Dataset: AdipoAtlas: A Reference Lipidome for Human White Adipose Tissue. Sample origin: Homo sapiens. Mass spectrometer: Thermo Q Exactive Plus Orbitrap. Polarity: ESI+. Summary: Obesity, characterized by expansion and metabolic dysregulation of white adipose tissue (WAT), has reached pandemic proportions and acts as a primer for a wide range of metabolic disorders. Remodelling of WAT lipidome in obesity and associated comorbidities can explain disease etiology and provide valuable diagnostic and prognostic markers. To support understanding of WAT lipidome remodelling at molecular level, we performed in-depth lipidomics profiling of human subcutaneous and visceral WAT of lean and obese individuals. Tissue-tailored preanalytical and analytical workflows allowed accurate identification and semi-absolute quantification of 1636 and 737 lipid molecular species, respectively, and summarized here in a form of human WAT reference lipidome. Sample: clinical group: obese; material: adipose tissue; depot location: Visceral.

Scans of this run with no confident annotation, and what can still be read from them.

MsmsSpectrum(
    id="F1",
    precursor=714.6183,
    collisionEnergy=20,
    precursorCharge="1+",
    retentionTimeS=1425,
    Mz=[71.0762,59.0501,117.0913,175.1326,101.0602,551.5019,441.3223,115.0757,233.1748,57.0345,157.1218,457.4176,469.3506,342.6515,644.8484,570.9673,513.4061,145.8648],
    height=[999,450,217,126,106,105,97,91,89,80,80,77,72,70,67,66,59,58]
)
Ion formula probably C47H81NNaO2+. This ion alone may not settle the call. Confidence 0.83.
Peak assignments: m/z 57.0345 C3H5O+; m/z 59.0501 C3H7O+; m/z 101.0602 C5H9O2+; m/z 115.0757 C6H11O2+; m/z 117.0913 C6H13O2+; m/z 157.1218 C9H17O2+; m/z 513.4061 C35H54NaO+

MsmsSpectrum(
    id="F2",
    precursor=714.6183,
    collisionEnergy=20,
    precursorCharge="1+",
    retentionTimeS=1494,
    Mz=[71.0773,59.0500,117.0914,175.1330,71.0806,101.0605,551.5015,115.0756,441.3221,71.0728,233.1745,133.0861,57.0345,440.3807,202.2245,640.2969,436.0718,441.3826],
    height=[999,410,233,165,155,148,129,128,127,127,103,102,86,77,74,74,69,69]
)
Ion formula probably C47H81NNaO2+. This ion alone may not settle the call. Confidence 0.65.
Peak assignments: m/z 57.0345 C3H5O+; m/z 59.0500 C3H7O+; m/z 101.0605 C5H9O2+; m/z 115.0756 C6H11O2+; m/z 117.0914 C6H13O2+

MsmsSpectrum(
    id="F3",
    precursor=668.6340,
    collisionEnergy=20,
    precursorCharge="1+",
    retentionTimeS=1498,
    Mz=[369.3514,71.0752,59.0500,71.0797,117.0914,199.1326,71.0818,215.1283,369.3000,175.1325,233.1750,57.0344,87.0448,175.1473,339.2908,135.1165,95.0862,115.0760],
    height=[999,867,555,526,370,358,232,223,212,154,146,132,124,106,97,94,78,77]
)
The ion is C45H82NO2+. A better scan would help confirm this. Confidence 0.90.
Peak assignments: m/z 57.0344 C3H5O+; m/z 59.0500 C3H7O+; m/z 87.0448 C4H7O2+; m/z 95.0862 C7H11+; m/z 115.0760 C6H11O2+; m/z 117.0914 C6H13O2+; m/z 135.1165 C10H15+; m/z 175.1473 C13H19+; m/z 369.3514 C27H45+

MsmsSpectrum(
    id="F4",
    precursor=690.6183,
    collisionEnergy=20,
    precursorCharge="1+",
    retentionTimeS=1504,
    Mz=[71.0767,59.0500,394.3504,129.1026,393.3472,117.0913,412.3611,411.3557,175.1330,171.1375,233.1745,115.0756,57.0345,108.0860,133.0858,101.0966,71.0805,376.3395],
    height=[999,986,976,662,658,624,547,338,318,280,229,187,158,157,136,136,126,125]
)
The ion is C45H81NNaO2+. This ion alone may not settle the call. Confidence 0.96.
Peak assignments: m/z 57.0345 C3H5O+; m/z 59.0500 C3H7O+; m/z 101.0966 C6H13O+; m/z 115.0756 C6H11O2+; m/z 117.0913 C6H13O2+; m/z 171.1375 C10H19O2+; m/z 394.3504 C28H44N+; m/z 411.3557 C27H48NaO+; m/z 412.3611 C28H46NO+

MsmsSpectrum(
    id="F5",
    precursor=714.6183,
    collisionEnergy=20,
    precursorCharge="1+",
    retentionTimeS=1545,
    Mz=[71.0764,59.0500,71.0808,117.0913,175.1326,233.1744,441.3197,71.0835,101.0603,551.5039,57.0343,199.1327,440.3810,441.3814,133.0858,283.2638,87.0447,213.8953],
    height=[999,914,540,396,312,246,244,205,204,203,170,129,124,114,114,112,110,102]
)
Ion formula probably C47H81NNaO2+. This ion alone may not settle the call. Confidence 0.59.
Peak assignments: m/z 57.0343 C3H5O+; m/z 59.0500 C3H7O+; m/z 87.0447 C4H7O2+; m/z 101.0603 C5H9O2+; m/z 117.0913 C6H13O2+; m/z 283.2638 C18H35O2+

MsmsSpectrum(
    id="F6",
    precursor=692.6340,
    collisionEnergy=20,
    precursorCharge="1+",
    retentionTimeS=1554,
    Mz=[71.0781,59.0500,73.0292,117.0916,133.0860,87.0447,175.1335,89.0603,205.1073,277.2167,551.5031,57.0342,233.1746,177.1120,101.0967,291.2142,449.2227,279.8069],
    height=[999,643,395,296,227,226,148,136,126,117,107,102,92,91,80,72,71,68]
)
Ion formula probably C47H82NO2+. Confidence 0.60.
Peak assignments: m/z 57.0342 C3H5O+; m/z 59.0500 C3H7O+; m/z 73.0292 C3H5O2+; m/z 87.0447 C4H7O2+; m/z 101.0967 C6H13O+; m/z 117.0916 C6H13O2+; m/z 277.2167 C18H29O2+
Candidates for C47H78O2 [M+NH4]+, with the chance of each: CCC=CCC=CCC=CCCCCCCCCC(=O)OC1CCC2(C)C(=CCC3C2CCC2(C)C(C(C)CCC(C)C(C)C)CCC32)C1 0.04; CCCCCC=CCC=CCC=CCCCCC(=O)OC1CCC2(C)C(=CCC3C2CCC2(C)C(C(C)CCC(CC)C(C)C)CCC32)C1 0.03; none of these 0.93

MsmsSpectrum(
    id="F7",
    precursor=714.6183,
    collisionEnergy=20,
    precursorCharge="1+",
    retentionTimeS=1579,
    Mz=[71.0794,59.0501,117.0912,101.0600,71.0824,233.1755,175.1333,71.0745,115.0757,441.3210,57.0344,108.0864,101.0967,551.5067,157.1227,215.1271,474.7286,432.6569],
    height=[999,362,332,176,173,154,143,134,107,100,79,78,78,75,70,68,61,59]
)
Ion formula probably C47H81NNaO2+. This ion alone may not settle the call. Confidence 0.66.
Peak assignments: m/z 57.0344 C3H5O+; m/z 59.0501 C3H7O+; m/z 101.0600 C5H9O2+; m/z 101.0967 C6H13O+; m/z 115.0757 C6H11O2+; m/z 117.0912 C6H13O2+; m/z 157.1227 C9H17O2+

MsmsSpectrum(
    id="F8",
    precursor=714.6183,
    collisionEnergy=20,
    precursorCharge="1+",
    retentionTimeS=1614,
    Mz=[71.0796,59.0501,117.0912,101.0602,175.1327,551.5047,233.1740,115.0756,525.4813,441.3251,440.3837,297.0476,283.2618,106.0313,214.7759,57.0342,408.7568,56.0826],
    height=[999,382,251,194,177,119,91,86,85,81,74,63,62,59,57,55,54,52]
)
Ion formula probably C47H81NNaO2+. This ion alone may not settle the call. Confidence 0.63.
Peak assignments: m/z 57.0342 C3H5O+; m/z 59.0501 C3H7O+; m/z 101.0602 C5H9O2+; m/z 115.0756 C6H11O2+; m/z 117.0912 C6H13O2+; m/z 283.2618 C18H35O2+; m/z 440.3837 C28H51NNaO+

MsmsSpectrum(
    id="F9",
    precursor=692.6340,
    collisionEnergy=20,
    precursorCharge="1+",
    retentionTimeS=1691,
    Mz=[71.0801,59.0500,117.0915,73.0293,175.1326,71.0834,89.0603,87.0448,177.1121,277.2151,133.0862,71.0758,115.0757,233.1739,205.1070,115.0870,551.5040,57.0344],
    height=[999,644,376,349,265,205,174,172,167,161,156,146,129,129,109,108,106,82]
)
Ion formula probably C47H82NO2+.

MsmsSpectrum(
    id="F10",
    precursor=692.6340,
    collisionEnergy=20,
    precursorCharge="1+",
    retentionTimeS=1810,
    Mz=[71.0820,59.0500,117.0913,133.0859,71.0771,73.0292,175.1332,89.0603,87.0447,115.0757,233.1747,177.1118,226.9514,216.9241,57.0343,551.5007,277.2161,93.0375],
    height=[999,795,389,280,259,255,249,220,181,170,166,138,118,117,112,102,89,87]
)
Ion formula probably C47H82NO2+.

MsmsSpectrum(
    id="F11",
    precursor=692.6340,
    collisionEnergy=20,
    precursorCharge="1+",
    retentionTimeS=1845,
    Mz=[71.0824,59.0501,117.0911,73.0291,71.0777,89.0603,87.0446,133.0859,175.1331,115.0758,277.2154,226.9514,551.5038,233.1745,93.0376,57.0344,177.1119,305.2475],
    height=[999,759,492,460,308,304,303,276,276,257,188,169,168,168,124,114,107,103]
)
Ion formula probably C47H82NO2+. Confidence 0.71.
Peak assignments: m/z 57.0344 C3H5O+; m/z 59.0501 C3H7O+; m/z 73.0291 C3H5O2+; m/z 87.0446 C4H7O2+; m/z 115.0758 C6H11O2+; m/z 117.0911 C6H13O2+; m/z 277.2154 C18H29O2+; m/z 305.2475 C20H33O2+

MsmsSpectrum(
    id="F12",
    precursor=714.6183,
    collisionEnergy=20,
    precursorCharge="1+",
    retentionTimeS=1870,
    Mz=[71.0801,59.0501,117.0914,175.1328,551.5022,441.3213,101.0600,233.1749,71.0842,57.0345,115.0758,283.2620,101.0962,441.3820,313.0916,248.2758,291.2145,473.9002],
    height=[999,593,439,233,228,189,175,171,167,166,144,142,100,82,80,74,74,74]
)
Ion formula probably C47H81NNaO2+. This ion alone may not settle the call. Confidence 0.56.
Peak assignments: m/z 57.0345 C3H5O+; m/z 59.0501 C3H7O+; m/z 71.0842 C5H11+; m/z 101.0600 C5H9O2+; m/z 101.0962 C6H13O+; m/z 115.0758 C6H11O2+; m/z 117.0914 C6H13O2+; m/z 283.2620 C18H35O2+

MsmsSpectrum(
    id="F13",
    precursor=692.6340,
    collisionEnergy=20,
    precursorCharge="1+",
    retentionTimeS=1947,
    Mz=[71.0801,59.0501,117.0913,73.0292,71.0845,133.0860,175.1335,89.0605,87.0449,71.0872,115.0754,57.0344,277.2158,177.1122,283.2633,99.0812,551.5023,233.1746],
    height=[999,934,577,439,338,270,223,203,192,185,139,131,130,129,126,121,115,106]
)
Ion formula probably C47H82NO2+. Confidence 0.60.
Peak assignments: m/z 57.0344 C3H5O+; m/z 59.0501 C3H7O+; m/z 71.0845 C5H11+; m/z 73.0292 C3H5O2+; m/z 87.0449 C4H7O2+; m/z 99.0812 C6H11O+; m/z 115.0754 C6H11O2+; m/z 117.0913 C6H13O2+; m/z 277.2158 C18H29O2+; m/z 283.2633 C18H35O2+
Candidates for C47H78O2 [M+NH4]+, with the chance of each: CCC=CCC=CCC=CCCCCCCCCC(=O)OC1CCC2(C)C(=CCC3C2CCC2(C)C(C(C)CCC(C)C(C)C)CCC32)C1 0.04; CCCCCC=CCC=CCC=CCCCCC(=O)OC1CCC2(C)C(=CCC3C2CCC2(C)C(C(C)CCC(CC)C(C)C)CCC32)C1 0.03; none of these 0.93

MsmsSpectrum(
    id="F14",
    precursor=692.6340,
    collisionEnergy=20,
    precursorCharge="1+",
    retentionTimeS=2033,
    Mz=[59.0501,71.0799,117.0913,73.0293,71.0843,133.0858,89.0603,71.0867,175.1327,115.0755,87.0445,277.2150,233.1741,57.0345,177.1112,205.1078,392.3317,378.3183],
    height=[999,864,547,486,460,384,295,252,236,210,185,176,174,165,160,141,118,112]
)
Ion formula probably C47H82NO2+. Confidence 0.60.
Peak assignments: m/z 57.0345 C3H5O+; m/z 59.0501 C3H7O+; m/z 71.0843 C5H11+; m/z 71.0867 C5H11+; m/z 73.0293 C3H5O2+; m/z 87.0445 C4H7O2+; m/z 115.0755 C6H11O2+; m/z 117.0913 C6H13O2+; m/z 277.2150 C18H29O2+; m/z 378.3183 C27H40N+; m/z 392.3317 C28H42N+
Candidates for C47H78O2 [M+NH4]+, with the chance of each: CCC=CCC=CCC=CCCCCCCCCC(=O)OC1CCC2(C)C(=CCC3C2CCC2(C)C(C(C)CCC(C)C(C)C)CCC32)C1 0.04; CCCCCC=CCC=CCC=CCCCCC(=O)OC1CCC2(C)C(=CCC3C2CCC2(C)C(C(C)CCC(CC)C(C)C)CCC32)C1 0.03; none of these 0.93
